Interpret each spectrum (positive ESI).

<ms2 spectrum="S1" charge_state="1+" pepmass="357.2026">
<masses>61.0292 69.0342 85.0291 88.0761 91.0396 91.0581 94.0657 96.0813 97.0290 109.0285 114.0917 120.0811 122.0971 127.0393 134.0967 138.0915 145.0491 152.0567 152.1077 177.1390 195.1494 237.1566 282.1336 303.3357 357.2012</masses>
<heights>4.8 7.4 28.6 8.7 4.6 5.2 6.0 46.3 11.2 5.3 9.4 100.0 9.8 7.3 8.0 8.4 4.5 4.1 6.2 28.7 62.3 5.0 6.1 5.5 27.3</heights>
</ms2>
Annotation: Precursor loses C6H10O5 to 195.1494, C6H12O6 to 177.1390. Peaks explained: 195.1494 C11H19N2O+, 177.1390 C11H17N2+, 120.0811 C8H10N+, 97.0290 C5H5O2+, 96.0813 C6H10N+, 85.0291 C4H5O2+. Tentative composition C17H29N2O6+. RT = 77 s

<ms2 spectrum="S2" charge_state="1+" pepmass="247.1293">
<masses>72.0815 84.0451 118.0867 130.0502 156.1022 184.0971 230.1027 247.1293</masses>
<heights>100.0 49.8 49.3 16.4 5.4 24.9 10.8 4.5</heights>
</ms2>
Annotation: Precursor loses NH3 to 230.1027, C5H7NO3 to 118.0867. Assigned ions: 184.0971 C9H14NO3+, 118.0867 C5H12NO2+, 84.0451 C4H6NO+, 72.0815 C4H10N+. [M+H]+ of C10H18N2O5, probably gamma-glutamylvaline, CC(C)C(NC(=O)CCC(N)C(=O)O)C(=O)O. Class: Carboxylic acids and derivatives. RT = 90 s.
Ranked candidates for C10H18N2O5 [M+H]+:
  gamma-glutamylvaline, CC(C)C(NC(=O)CCC(N)C(=O)O)C(=O)O: 0.71
  2-amino-5-[[(1S)-1-carboxybutyl]amino]-5-oxopentanoic acid, CCCC(NC(=O)CCC(N)C(=O)O)C(=O)O: 0.04
  other: 0.25

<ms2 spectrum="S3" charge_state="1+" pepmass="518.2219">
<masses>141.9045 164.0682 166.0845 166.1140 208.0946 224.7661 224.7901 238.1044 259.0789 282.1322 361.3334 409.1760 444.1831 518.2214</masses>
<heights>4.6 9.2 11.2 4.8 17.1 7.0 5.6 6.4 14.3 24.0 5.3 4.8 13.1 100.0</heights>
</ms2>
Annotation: Tentative composition C21H37NNaO12+. Class: Organooxygen compounds. Another ion of the same compound would help confirm this. RT = 78 s

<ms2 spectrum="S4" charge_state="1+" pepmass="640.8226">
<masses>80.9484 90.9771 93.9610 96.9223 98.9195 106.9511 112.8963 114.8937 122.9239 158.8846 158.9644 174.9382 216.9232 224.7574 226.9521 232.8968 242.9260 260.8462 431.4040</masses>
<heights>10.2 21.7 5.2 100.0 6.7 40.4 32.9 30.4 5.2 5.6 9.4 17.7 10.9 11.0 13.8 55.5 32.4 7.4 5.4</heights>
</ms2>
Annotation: Reads as inorganic or metal-containing ion. RT = 56 s

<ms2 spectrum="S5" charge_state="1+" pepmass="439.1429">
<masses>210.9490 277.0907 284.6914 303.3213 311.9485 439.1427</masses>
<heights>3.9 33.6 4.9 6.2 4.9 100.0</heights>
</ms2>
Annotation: Precursor loses C6H10O5 to 277.0907. C15H28NaO13+; most likely C15H28O13 as [M+Na]+. No structure assigned. RT = 66 s.
Ranked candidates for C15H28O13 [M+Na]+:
  OCC(O)COC1OC(CO)C(OC2OC(CO)C(O)C(O)C2O)C(O)C1O: 0.06
  OCC(O)COC1OC(C(O)CO)C(O)C1OC1OC(CO)C(O)C(O)C1O: 0.04
  other: 0.90

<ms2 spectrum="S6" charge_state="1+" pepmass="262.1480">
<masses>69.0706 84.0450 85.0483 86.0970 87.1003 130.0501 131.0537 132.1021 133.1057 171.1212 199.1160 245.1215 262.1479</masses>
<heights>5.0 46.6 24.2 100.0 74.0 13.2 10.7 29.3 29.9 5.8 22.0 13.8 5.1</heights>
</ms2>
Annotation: Precursor loses NH3 to 245.1215, C5H7NO3 to 133.1057. C11H21N2O5+; most likely C11H20N2O5 as [M+H]+. No structure assigned. What was isolated is the M+1 isotope of that ion. RT = 126 s

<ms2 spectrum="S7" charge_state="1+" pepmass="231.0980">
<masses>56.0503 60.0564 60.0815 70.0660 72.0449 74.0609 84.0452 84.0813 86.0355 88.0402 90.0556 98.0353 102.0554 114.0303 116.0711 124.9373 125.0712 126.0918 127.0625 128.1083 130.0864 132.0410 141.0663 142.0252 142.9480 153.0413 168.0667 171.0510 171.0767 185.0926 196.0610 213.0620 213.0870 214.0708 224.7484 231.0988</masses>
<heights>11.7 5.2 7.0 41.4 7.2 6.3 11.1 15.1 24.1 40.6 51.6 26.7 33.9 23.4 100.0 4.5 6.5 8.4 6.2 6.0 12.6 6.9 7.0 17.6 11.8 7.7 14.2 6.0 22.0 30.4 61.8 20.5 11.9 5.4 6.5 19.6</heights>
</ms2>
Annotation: Precursor loses H2O + NH3 to 196.0610, CH2O2 to 185.0926, C2H4O2 to 171.0767, C5H7NO3 to 102.0554. Assigned ions: 196.0610 C9H10NO4+, 116.0711 C5H10NO2+, 102.0554 C4H8NO2+, 90.0556 C3H8NO2+, 88.0402 C3H6NO2+, 70.0660 C4H8N+. [M+H]+ of C9H14N2O5; probably Aspartyl-proline, NC(CC(=O)O)C(=O)N1CCCC1C(=O)O or a near isomer. Class: Carboxylic acids and derivatives. RT = 68 s.
Ranked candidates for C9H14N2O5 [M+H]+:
  Aspartyl-proline, NC(CC(=O)O)C(=O)N1CCCC1C(=O)O: 0.79
  other: 0.21

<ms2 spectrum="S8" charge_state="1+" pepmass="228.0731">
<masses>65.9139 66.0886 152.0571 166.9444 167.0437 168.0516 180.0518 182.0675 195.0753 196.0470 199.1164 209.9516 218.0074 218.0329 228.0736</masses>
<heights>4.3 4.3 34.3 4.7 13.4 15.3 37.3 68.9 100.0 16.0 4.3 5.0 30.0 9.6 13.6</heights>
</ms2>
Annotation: Precursor loses CH4O to 196.0470, CH2O2 to 182.0675, C2H4O2 to 168.0516. Ranked ion formulas (unconfirmed): C7H18NO3S2+, score 0.17. RT = 106 s

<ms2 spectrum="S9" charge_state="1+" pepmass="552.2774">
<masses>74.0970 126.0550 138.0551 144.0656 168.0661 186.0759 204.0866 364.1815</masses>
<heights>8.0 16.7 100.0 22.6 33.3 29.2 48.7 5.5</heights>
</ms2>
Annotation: Low-mass fragments fit 168.0661 C8H10NO3+, 144.0656 C6H10NO3+, 138.0551 C7H8NO2+. RT = 91 s

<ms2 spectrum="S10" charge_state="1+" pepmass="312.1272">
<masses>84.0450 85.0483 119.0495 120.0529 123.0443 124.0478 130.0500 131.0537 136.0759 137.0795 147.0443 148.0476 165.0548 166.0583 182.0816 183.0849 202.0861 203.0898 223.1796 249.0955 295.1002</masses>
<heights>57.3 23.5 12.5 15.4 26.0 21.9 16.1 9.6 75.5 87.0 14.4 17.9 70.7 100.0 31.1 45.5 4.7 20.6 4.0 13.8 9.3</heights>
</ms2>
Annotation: Precursor loses C5H7NO3 to 183.0849. [M+H]+ of C14H18N2O6; best candidate, uncertain: Glutamyltyrosine, NC(CCC(=O)NC(Cc1ccc(O)cc1)C(=O)O)C(=O)O. What was isolated is the M+1 isotope of that ion. RT = 109 s

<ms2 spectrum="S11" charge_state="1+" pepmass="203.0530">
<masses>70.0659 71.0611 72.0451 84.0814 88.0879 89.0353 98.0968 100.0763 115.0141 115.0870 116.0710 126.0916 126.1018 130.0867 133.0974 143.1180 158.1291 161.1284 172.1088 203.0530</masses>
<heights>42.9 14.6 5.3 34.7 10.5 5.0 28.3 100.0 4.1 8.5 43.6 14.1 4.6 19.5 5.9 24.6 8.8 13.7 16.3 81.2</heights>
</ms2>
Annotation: Low-mass fragments fit 72.0451 C3H6NO+. RT = 60 s

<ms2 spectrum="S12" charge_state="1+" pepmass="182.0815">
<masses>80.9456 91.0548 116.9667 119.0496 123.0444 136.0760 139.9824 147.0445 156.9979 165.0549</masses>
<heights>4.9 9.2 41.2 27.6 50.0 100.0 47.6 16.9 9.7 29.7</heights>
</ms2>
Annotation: Precursor loses NH3 to 165.0549, H2O + NH3 to 147.0445, CH2O2 to 136.0760. Low-mass fragments fit 136.0760 C8H10NO+, 123.0444 C7H7O2+, 91.0548 C7H7+. RT = 108 s

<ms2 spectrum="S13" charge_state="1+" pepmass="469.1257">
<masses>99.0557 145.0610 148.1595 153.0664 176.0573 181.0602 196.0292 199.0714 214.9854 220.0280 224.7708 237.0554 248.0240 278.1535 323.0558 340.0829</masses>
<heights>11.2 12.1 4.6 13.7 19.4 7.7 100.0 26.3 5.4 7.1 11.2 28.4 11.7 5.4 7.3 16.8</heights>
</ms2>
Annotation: Precursor loses C5H7NO3 to 340.0829. Fragment formulas: 199.0714 C8H11N2O4+, 196.0292 C6H6N5OS+. C16H21N8O7S+; most likely C16H20N8O7S as [M+H]+. No structure assigned. Class: Carboxylic acids and derivatives. RT = 103 s.
Ranked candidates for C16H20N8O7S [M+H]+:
  NC(CCC(=O)NC(CSc1nc2nccnc2c(=O)n1N)C(=O)NCC(=O)O)C(=O)O (in silico): 0.15
  Nc1nc2nc(SCC(NC(=O)CCC(N)C(=O)O)C(=O)NCC(=O)O)cnc2c(=O)[nH]1 (in silico): 0.04
  Nc1nc2ncc(SCC(NC(=O)CCC(N)C(=O)O)C(=O)NCC(=O)O)nc2c(=O)[nH]1 (in silico): 0.03
  other: 0.78

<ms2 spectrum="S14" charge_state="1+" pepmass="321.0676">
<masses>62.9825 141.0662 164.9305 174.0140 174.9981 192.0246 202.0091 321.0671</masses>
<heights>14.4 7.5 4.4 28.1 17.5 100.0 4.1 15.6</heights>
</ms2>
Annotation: Precursor loses C5H7NO3 to 192.0246. Ranked ion formulas (unconfirmed): C12H18ClN2O4S+, score 0.23. RT = 59 s

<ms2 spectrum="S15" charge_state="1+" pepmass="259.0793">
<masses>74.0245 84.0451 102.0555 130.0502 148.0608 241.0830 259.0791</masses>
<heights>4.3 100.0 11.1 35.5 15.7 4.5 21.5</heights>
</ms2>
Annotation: The ion is C9H16NaO7+. Another ion of the same compound would help confirm this. Some main peaks are unassigned, so the spectrum may be mixed. RT = 72 s

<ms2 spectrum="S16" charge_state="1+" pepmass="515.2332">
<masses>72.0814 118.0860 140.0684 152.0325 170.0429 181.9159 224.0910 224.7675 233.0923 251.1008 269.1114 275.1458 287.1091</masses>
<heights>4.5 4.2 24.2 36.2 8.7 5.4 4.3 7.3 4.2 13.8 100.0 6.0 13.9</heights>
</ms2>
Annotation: [2M+Na]+ of C10H18N2O5; best candidate, uncertain: gamma-glutamylvaline, CC(C)C(NC(=O)CCC(N)C(=O)O)C(=O)O. Class: Carboxylic acids and derivatives. Another ion of the same compound would help confirm this. RT = 82 s

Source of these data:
Organism: Synechococcus elongatus
Acquired on: Q Exactive HF
Genotype: cutA knockout
Treatment: CutA protein flow injection
Extract: 80% methanol
Project: Native metabolomics of E.coli CutA with cell extracts of E.coli and S.elongatus WT and deltaCutA
